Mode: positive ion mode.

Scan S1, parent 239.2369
(202.078, 100.0)
(95.085, 37.6) = C7H11+
(57.070, 30.3) = C4H9+
(71.086, 28.8) = C5H11+
(109.101, 24.0) = C8H13+
(123.081, 22.3)
(81.070, 21.8) = C6H9+
(83.086, 21.0) = C6H11+
(85.101, 20.7) = C6H13+
(69.070, 16.7) = C5H9+
-> C16H31O+; most likely C16H30O as [M+H]+. No structure assigned. Confidence 0.88. RT 622 s.

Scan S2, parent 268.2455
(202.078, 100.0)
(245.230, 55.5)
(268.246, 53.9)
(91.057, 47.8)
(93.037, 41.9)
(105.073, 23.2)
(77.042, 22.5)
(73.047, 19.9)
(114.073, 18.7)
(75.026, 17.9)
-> Not annotated. RT 625 s.

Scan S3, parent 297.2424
(233.226, 100.0) = C17H29+ loss of CH2O2 + H2O
(202.078, 78.6)
(121.101, 70.6) = C9H13+
(135.117, 63.6) = C10H15+
(95.085, 51.5) = C7H11+
(83.085, 44.6) = C6H11+
(81.070, 42.7) = C6H9+
(279.232, 41.7) = C18H31O2+ loss of H2O
(167.143, 37.9) = C11H19O+
(261.221, 36.8) = C18H29O+ loss of 2 H2O
-> Ion formula C18H33O3+; adduct and structure open. Confidence 1.00. RT 626 s.

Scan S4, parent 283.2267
(251.201, 100.0) = C16H27O2+ loss of CH4O
(141.091, 84.5) = C8H13O2+
(95.085, 51.1) = C7H11+
(99.080, 48.6) = C6H11O+
(71.086, 32.3) = C5H11+
(81.070, 31.9) = C6H9+
(109.101, 29.6) = C8H13+
(202.078, 25.1)
(155.107, 24.8) = C9H15O2+
(113.096, 22.9) = C7H13O+
-> A weak lead: FA 16:2;O methyl ester, C17H30O3, [M+H]+. Confidence 0.52. RT 628 s.

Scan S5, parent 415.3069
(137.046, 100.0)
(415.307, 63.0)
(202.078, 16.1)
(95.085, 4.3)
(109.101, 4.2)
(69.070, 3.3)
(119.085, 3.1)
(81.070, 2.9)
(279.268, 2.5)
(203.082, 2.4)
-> Tentative formulas, best first: C24H39N4O2+, score 0.77. If right, neutral C24H38N4O2, [M+H]+. If C24H39N4O2+: peaks explained: 137.046 C5H5N4O+, 109.101 C8H13+, 95.085 C7H11+. RT 629 s.

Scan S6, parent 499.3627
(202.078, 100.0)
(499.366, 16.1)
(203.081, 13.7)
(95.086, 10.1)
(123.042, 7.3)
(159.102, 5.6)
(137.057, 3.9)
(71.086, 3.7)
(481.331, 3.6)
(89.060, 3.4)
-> Ion formula C28H51O7+; adduct and structure open. A better scan would help confirm this. RT 631 s.

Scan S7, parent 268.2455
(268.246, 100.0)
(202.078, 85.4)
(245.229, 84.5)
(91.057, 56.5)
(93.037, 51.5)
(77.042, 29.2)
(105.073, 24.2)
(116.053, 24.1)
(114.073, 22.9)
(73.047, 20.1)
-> Unassigned. RT 631 s.

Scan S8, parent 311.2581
(311.258, 100.0) = precursor
(202.078, 37.8)
(69.070, 18.0) = C5H9+
(81.070, 16.0) = C6H9+
(95.085, 15.6) = C7H11+
(83.085, 15.4) = C6H11+
(97.101, 13.8) = C7H13+
(121.101, 11.6) = C9H13+
(135.117, 10.4) = C10H15+
(109.101, 9.0) = C8H13+
-> Ion formula C19H35O3+; adduct and structure open. Class: Glycerolipids. Confidence 1.00. RT 631 s.

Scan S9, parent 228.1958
(202.078, 100.0)
(95.085, 61.6) = C7H11+
(175.148, 57.6) = C13H19+ loss of 2 H2O + NH3
(109.101, 40.0) = C8H13+
(193.159, 33.2) = C13H21O+ loss of H2O + NH3
(228.196, 29.8) = precursor
(83.086, 26.8) = C6H11+
(81.070, 22.7) = C6H9+
(97.101, 20.1) = C7H13+
(211.169, 17.4) = C13H23O2+ loss of NH3
-> Ion formula C13H26NO2+; adduct and structure open. Confidence 1.00. RT 633 s.

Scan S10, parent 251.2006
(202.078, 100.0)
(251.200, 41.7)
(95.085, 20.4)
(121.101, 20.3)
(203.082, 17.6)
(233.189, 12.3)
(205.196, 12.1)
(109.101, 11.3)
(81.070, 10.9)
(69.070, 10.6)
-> C16H27O2+; most likely C16H26O2 as [M+H]+. No structure assigned. RT 634 s.

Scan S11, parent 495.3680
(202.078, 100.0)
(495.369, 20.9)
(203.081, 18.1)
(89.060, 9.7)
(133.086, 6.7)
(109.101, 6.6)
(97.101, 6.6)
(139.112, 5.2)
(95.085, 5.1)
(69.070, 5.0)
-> Small ions: 139.112 C9H15O+, 133.086 C6H13O3+, 109.101 C8H13+, 97.101 C7H13+, 95.085 C7H11+, 89.060 C4H9O2+, 69.070 C5H9+. RT 635 s.

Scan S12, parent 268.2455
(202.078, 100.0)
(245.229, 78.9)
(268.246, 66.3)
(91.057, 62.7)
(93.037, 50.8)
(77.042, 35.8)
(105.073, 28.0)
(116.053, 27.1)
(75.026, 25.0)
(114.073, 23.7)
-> No confident match or formula. RT 638 s.

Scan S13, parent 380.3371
(202.078, 100.0)
(195.123, 96.0) = C8H19O5+
(89.060, 49.1)
(133.086, 32.0)
(203.082, 17.7)
(177.112, 6.9)
(363.313, 4.8)
(109.101, 4.8) = C8H13+
(95.086, 4.4) = C7H11+
(107.070, 3.6)
-> Ion formula C20H46NO5+; adduct and structure open. Class: Organooxygen compounds. Confidence 0.99. RT 639 s.

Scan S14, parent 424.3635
(202.078, 100.0)
(239.149, 67.6) = C10H23O6+
(89.060, 48.6)
(133.086, 38.9)
(203.081, 14.1)
(195.123, 4.8) = C8H19O5+
(151.097, 4.6) = C6H15O4+
(125.096, 3.4)
(177.112, 3.4)
(116.024, 3.2)
-> Best ion formula, uncertain: C22H50NO6+. Confidence 0.85. RT 639 s.

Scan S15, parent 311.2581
(311.258, 100.0) = precursor
(202.078, 71.8)
(95.085, 19.5) = C7H11+
(83.085, 16.2) = C6H11+
(69.070, 16.0) = C5H9+
(81.070, 13.8) = C6H9+
(203.082, 13.4)
(109.101, 12.4) = C8H13+
(97.101, 12.1) = C7H13+
(279.232, 10.6) = C18H31O2+ loss of CH4O
-> Ion formula C19H35O3+; adduct and structure open. Confidence 1.00. RT 640 s.

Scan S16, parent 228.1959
(202.078, 100.0)
(95.085, 78.5) = C7H11+
(109.101, 64.2) = C8H13+
(175.148, 58.8) = C13H19+ loss of 2 H2O + NH3
(193.159, 43.5) = C13H21O+ loss of H2O + NH3
(83.086, 34.2) = C6H11+
(228.196, 33.7) = precursor
(97.101, 31.2) = C7H13+
(81.070, 28.4) = C6H9+
(211.169, 20.4) = C13H23O2+ loss of NH3
-> Ion formula C13H26NO2+; adduct and structure open. Confidence 1.00. RT 640 s.

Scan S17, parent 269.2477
(202.078, 100.0)
(219.211, 33.8) = C16H27+ loss of CH6O2
(269.246, 30.4) = precursor
(83.086, 26.4) = C6H11+
(69.070, 25.4) = C5H9+
(135.117, 23.5) = C10H15+
(109.101, 21.7) = C8H13+
(237.221, 21.4) = C16H29O+ loss of CH4O
(149.132, 18.9)
(81.070, 18.9) = C6H9+
-> C17H33O2+; most likely C17H32O2 as [M+H]+. No structure assigned. Confidence 0.94. RT 642 s.

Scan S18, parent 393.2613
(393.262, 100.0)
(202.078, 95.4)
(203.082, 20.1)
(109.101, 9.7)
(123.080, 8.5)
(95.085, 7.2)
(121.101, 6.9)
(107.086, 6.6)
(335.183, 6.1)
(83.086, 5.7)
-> Ion formula C21H38NaO5+; adduct and structure open. This ion alone may not settle the call. RT 642 s.

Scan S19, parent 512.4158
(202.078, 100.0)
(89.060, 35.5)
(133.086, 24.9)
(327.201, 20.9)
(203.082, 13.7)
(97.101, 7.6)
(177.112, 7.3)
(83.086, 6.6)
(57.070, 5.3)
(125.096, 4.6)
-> Best ion formula, uncertain: C26H58NO8+. RT 642 s.

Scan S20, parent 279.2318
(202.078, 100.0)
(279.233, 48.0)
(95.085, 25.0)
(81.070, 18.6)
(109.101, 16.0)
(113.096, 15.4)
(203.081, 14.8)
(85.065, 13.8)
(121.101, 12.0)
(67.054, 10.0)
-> Ion formula C18H31O2+; adduct and structure open. RT 644 s.

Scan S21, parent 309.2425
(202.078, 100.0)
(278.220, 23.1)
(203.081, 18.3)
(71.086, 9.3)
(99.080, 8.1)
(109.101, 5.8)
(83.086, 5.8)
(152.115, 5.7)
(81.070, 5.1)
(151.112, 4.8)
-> Ion formula C19H33O3+; adduct and structure open. A better scan would help confirm this. Much of the strong signal is not assigned to this ion. RT 646 s.

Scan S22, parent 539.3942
(539.394, 100.0) = precursor
(245.138, 30.7) = C12H21O5+
(121.101, 14.3) = C9H13+
(227.128, 11.5) = C12H19O4+
(202.078, 10.5)
(163.112, 10.2) = C11H15O+
(139.112, 9.4) = C9H15O+
(95.085, 7.3) = C7H11+
(81.070, 6.8) = C6H9+
(71.086, 6.6) = C5H11+
-> Best ion formula, uncertain: C31H55O7+. Confidence 0.67. RT 647 s.

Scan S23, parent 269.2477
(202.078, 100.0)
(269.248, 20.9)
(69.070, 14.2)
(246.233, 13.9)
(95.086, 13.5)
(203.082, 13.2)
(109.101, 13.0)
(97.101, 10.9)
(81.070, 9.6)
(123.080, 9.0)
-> C17H33O2+; most likely C17H32O2 as [M+H]+. No structure assigned. Much of the strong signal is not assigned to this ion. RT 647 s.

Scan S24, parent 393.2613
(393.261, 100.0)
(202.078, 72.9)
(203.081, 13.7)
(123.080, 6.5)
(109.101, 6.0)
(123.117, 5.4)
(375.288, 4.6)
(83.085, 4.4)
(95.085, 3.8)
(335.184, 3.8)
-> Best ion formula, uncertain: C21H38NaO5+. This ion alone may not settle the call. RT 648 s.

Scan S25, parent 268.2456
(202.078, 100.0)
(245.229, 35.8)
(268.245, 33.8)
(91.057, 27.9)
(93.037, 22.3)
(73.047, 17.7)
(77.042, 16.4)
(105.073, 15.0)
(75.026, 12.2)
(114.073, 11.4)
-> No annotation. RT 650 s.

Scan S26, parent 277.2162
(277.216, 100.0) = precursor
(202.078, 94.9)
(95.086, 21.9) = C7H11+
(81.070, 18.0) = C6H9+
(107.085, 15.1) = C8H11+
(93.070, 15.1) = C7H9+
(203.081, 14.7)
(147.117, 14.5) = C11H15+
(149.133, 14.3) = C11H17+
(109.101, 12.8) = C8H13+
-> Ion formula C18H29O2+; adduct and structure open. Confidence 1.00. RT 651 s.

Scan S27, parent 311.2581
(311.258, 100.0) = precursor
(69.070, 48.9) = C5H9+
(109.101, 44.5) = C8H13+
(95.085, 37.6) = C7H11+
(83.085, 31.3) = C6H11+
(97.101, 30.0) = C7H13+
(202.078, 27.5)
(279.232, 27.5) = C18H31O2+ loss of CH4O
(123.117, 26.1) = C9H15+
(151.148, 22.6) = C11H19+
-> Ion formula C19H35O3+; adduct and structure open. A better scan would help confirm this. Confidence 0.98. RT 652 s.

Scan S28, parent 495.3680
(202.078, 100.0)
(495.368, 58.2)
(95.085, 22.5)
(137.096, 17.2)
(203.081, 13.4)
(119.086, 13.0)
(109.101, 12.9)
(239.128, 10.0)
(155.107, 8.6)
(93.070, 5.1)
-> Small ions: 155.107 C9H15O2+, 137.096 C9H13O+, 119.086 C9H11+, 109.101 C8H13+, 95.085 C7H11+, 93.070 C7H9+. RT 653 s.

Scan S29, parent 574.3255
(313.274, 100.0) = C19H37O3+
(202.078, 38.8)
(239.237, 31.9) = C16H31O+
(331.284, 24.8) = C19H39O4+
(71.086, 13.8) = C5H11+
(95.086, 10.8) = C7H11+
(109.101, 8.5) = C8H13+
(539.289, 8.5) = C25H47O10S+ loss of H2O + NH3
(203.083, 7.5)
(85.101, 6.1) = C6H13+
-> A weak lead: SQMG 16:0, C25H48O11S, [M+NH4]+. Confidence 0.54. RT 656 s.

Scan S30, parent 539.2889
(202.078, 100.0)
(539.288, 90.1) = precursor
(239.237, 38.5) = C16H31O+
(313.273, 30.2) = C19H37O3+
(111.044, 21.9) = C6H7O2+
(71.086, 17.3) = C5H11+
(73.028, 17.3) = C3H5O2+
(95.085, 16.1) = C7H11+
(203.082, 14.7)
(109.028, 14.5) = C6H5O2+
-> Best ion formula, uncertain: C25H47O10S+. This ion alone may not settle the call. Confidence 0.52. RT 657 s.

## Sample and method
Listed for the study as a whole: Synechococcus, environmental samples
Acquired on: Orbitrap Exploris 480
Material: algal extract only
Method: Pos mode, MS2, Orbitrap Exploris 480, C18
Dataset: DOM Interlab Ring Trial LCMS - Lab 26
